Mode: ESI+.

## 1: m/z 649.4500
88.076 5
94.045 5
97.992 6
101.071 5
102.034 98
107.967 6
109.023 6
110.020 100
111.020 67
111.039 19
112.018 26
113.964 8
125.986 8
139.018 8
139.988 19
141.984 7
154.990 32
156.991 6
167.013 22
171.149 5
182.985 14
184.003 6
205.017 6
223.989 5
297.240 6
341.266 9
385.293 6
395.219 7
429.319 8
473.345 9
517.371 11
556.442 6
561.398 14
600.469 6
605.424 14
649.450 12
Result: No formula scored well. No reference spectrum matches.

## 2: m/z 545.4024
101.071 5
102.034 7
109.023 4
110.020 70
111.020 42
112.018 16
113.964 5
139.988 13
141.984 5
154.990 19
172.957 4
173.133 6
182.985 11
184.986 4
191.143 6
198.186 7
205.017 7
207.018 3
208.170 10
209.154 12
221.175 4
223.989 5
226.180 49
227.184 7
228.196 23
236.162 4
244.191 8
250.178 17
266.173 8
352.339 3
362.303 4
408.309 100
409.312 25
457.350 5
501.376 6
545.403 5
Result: No formula scored well. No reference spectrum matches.

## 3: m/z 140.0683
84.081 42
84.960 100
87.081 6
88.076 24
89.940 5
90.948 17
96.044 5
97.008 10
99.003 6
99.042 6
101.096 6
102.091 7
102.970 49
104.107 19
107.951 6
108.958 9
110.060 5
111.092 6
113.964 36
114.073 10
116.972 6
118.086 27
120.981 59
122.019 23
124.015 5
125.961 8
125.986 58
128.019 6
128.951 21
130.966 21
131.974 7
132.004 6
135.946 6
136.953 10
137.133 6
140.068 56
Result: No formula scored well. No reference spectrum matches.

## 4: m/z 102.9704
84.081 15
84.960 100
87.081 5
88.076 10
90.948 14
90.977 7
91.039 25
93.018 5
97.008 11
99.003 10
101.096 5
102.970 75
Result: Neutral losses: H2O to 84.960. No formula scored well. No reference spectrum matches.

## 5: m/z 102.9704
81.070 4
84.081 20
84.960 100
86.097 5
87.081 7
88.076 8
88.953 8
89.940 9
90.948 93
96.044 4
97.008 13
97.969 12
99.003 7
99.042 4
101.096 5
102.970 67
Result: Neutral losses: H2O to 84.960. No formula scored well. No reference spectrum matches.

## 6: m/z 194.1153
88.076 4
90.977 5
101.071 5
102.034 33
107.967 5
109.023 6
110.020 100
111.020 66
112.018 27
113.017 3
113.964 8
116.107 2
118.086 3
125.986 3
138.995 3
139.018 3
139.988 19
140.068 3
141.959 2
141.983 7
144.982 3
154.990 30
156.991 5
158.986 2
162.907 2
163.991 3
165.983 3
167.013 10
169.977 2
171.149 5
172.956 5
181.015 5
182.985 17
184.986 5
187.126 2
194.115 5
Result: No formula scored well. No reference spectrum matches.

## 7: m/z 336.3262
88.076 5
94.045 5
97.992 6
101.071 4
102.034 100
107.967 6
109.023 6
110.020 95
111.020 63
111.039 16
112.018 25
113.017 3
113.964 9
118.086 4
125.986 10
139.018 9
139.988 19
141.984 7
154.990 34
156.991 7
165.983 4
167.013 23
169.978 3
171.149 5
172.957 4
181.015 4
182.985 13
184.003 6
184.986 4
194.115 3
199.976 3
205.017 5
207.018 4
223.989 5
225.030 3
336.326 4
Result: No formula scored well. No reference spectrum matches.

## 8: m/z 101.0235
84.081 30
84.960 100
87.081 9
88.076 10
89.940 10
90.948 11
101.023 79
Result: No formula scored well. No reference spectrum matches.
